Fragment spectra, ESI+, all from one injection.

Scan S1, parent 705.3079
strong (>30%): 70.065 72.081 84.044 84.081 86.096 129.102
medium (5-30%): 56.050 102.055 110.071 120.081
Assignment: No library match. No formula scored well. By mass alone: 129.102 C6H13N2O+, 120.081 C8H10N+, 110.071 C5H8N3+, 102.055 C4H8NO2+, 86.096 C5H12N+, 84.081 C5H10N+, 84.044 C4H6NO+, 72.081 C4H10N+, 70.065 C4H8N+, 56.050 C3H6N+. Often a marker: 120.081 (phenylalanine immonium), 110.071 (histidine immonium), 86.096 (leucine or isoleucine immonium); isomers are possible. Retention time: 4.5 min.

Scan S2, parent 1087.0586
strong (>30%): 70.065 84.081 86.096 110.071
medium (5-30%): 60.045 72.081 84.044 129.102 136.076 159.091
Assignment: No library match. No formula scored well. By mass alone: 159.091 C10H11N2+, 136.076 C8H10NO+, 129.102 C6H13N2O+, 110.071 C5H8N3+, 86.096 C5H12N+, 84.081 C5H10N+, 84.044 C4H6NO+, 72.081 C4H10N+, 70.065 C4H8N+, 60.045 C2H6NO+. Often a marker: 136.076 (tyrosine immonium), 110.071 (histidine immonium), 86.096 (leucine or isoleucine immonium); isomers are possible. Retention time: 4.8 min.

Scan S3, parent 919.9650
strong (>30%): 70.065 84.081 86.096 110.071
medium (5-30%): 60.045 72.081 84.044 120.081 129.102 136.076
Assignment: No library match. No formula scored well. By mass alone: 136.076 C8H10NO+, 129.102 C6H13N2O+, 120.081 C8H10N+, 110.071 C5H8N3+, 86.096 C5H12N+, 84.081 C5H10N+, 84.044 C4H6NO+, 72.081 C4H10N+, 70.065 C4H8N+, 60.045 C2H6NO+. Often a marker: 110.071 (histidine immonium), 86.096 (leucine or isoleucine immonium), 84.081 (lysine or pipecolate immonium); isomers are possible. Retention time: 4.8 min.

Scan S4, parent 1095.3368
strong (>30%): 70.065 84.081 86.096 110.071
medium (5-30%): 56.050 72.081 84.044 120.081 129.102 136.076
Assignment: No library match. No formula scored well. By mass alone: 136.076 C8H10NO+, 129.102 C6H13N2O+, 120.081 C8H10N+, 110.071 C5H8N3+, 86.096 C5H12N+, 84.081 C5H10N+, 84.044 C4H6NO+, 72.081 C4H10N+, 70.065 C4H8N+, 56.050 C3H6N+. Often a marker: 136.076 (tyrosine immonium), 120.081 (phenylalanine immonium), 110.071 (histidine immonium); isomers are possible. Retention time: 4.8 min.

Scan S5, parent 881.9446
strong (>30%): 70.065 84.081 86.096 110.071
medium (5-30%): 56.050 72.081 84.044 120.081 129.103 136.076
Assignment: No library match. No formula scored well. By mass alone: 136.076 C8H10NO+, 129.103 C6H13N2O+, 120.081 C8H10N+, 110.071 C5H8N3+, 86.096 C5H12N+, 84.081 C5H10N+, 84.044 C4H6NO+, 72.081 C4H10N+, 70.065 C4H8N+, 56.050 C3H6N+. Often a marker: 120.081 (phenylalanine immonium), 110.071 (histidine immonium), 86.096 (leucine or isoleucine immonium); isomers are possible. Retention time: 4.8 min.

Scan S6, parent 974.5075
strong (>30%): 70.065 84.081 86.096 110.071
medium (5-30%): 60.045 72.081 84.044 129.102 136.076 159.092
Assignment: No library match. No formula scored well. By mass alone: 159.092 C10H11N2+, 136.076 C8H10NO+, 129.102 C6H13N2O+, 110.071 C5H8N3+, 86.096 C5H12N+, 84.081 C5H10N+, 84.044 C4H6NO+, 72.081 C4H10N+, 70.065 C4H8N+, 60.045 C2H6NO+. Often a marker: 136.076 (tyrosine immonium), 110.071 (histidine immonium), 86.096 (leucine or isoleucine immonium); isomers are possible. Retention time: 4.8 min.

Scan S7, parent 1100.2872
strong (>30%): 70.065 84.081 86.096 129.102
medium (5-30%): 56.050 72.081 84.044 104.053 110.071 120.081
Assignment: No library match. No formula scored well. By mass alone: 129.102 C6H13N2O+, 120.081 C8H10N+, 110.071 C5H8N3+, 86.096 C5H12N+, 84.081 C5H10N+, 84.044 C4H6NO+, 72.081 C4H10N+, 70.065 C4H8N+, 56.050 C3H6N+. Often a marker: 120.081 (phenylalanine immonium), 86.096 (leucine or isoleucine immonium), 84.081 (lysine or pipecolate immonium); isomers are possible. Retention time: 4.6 min.

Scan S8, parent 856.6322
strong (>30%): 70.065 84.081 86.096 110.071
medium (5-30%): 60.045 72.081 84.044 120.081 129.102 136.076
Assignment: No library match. No formula scored well. By mass alone: 136.076 C8H10NO+, 129.102 C6H13N2O+, 120.081 C8H10N+, 110.071 C5H8N3+, 86.096 C5H12N+, 84.081 C5H10N+, 84.044 C4H6NO+, 72.081 C4H10N+, 70.065 C4H8N+, 60.045 C2H6NO+. Often a marker: 136.076 (tyrosine immonium), 110.071 (histidine immonium), 86.096 (leucine or isoleucine immonium); isomers are possible. Retention time: 4.8 min.

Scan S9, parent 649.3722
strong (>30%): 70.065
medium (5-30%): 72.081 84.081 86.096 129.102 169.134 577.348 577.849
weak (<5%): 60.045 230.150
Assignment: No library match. No formula scored well. By mass alone: 169.134 C9H17N2O+, 129.102 C6H13N2O+, 86.096 C5H12N+, 84.081 C5H10N+, 72.081 C4H10N+, 70.065 C4H8N+. Often a marker: 86.096 (leucine or isoleucine immonium), 84.081 (lysine or pipecolate immonium), 70.065 (proline immonium); isomers are possible. Retention time: 4.4 min.

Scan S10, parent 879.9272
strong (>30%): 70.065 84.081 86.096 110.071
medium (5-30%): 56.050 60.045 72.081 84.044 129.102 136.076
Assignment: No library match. No formula scored well. By mass alone: 136.076 C8H10NO+, 129.102 C6H13N2O+, 110.071 C5H8N3+, 86.096 C5H12N+, 84.081 C5H10N+, 84.044 C4H6NO+, 72.081 C4H10N+, 70.065 C4H8N+, 60.045 C2H6NO+, 56.050 C3H6N+. Often a marker: 136.076 (tyrosine immonium), 110.071 (histidine immonium), 86.096 (leucine or isoleucine immonium); isomers are possible. Retention time: 4.8 min.

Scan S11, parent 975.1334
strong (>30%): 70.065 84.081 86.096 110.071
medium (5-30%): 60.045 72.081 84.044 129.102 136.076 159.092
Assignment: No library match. No formula scored well. By mass alone: 159.092 C10H11N2+, 136.076 C8H10NO+, 129.102 C6H13N2O+, 110.071 C5H8N3+, 86.096 C5H12N+, 84.081 C5H10N+, 84.044 C4H6NO+, 72.081 C4H10N+, 70.065 C4H8N+, 60.045 C2H6NO+. Often a marker: 110.071 (histidine immonium), 86.096 (leucine or isoleucine immonium), 84.081 (lysine or pipecolate immonium); isomers are possible. Retention time: 4.8 min.

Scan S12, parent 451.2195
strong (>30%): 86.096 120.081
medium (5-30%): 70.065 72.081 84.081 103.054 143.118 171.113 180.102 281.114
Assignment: Likely formula C21H30N4O7 ([M+H]+, ion C21H31N4O7+). This scan alone may not settle the call. Estimated probability 0.75. Retention time: 4.2 min.
Annotated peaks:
70.065: C4H8N+
72.081: C4H10N+
84.081: C5H10N+
86.096: C5H12N+
103.054: C8H7+
120.081: C8H10N+
143.118: C7H15N2O+
171.113: C8H15N2O2+
180.102: C10H14NO2+
281.114: C13H17N2O5+

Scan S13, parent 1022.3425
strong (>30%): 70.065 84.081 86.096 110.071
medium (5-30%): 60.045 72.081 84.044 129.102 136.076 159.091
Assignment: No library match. No formula scored well. By mass alone: 159.091 C10H11N2+, 136.076 C8H10NO+, 129.102 C6H13N2O+, 110.071 C5H8N3+, 86.096 C5H12N+, 84.081 C5H10N+, 84.044 C4H6NO+, 72.081 C4H10N+, 70.065 C4H8N+, 60.045 C2H6NO+. Often a marker: 110.071 (histidine immonium), 86.096 (leucine or isoleucine immonium), 84.081 (lysine or pipecolate immonium); isomers are possible. Retention time: 4.8 min.

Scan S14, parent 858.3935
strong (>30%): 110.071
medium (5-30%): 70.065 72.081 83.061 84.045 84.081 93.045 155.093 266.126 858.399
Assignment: Ion formula probably C35H60N11O10S2+. Estimated probability 0.70. Retention time: 3.8 min.
Annotated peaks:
70.065: C4H8N+
72.081: C4H10N+
83.061: C4H7N2+
84.045: C4H6NO+
84.081: C5H10N+
93.045: C5H5N2+
110.071: C5H8N3+
155.093: C6H11N4O+
858.399: precursor

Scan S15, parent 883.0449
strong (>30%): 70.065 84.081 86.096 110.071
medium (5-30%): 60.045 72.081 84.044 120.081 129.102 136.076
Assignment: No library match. No formula scored well. By mass alone: 136.076 C8H10NO+, 129.102 C6H13N2O+, 120.081 C8H10N+, 110.071 C5H8N3+, 86.096 C5H12N+, 84.081 C5H10N+, 84.044 C4H6NO+, 72.081 C4H10N+, 70.065 C4H8N+, 60.045 C2H6NO+. Often a marker: 110.071 (histidine immonium), 86.096 (leucine or isoleucine immonium), 84.081 (lysine or pipecolate immonium); isomers are possible. Retention time: 4.8 min.

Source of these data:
Species: Mus musculus
MS platform: Q Exactive
Material: cecum
Extract: 70% methanol
Study: BAAT knockout mouse metabolome
Repository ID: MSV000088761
